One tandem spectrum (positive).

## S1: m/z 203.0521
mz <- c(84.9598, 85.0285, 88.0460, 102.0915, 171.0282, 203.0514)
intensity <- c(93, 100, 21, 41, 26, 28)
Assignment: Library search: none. No formula scored well. RT 6.2 min. CE 40.

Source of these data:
Species: Canis lupus familiaris
Mass spectrometer: Thermo Q Exactive Orbitrap
This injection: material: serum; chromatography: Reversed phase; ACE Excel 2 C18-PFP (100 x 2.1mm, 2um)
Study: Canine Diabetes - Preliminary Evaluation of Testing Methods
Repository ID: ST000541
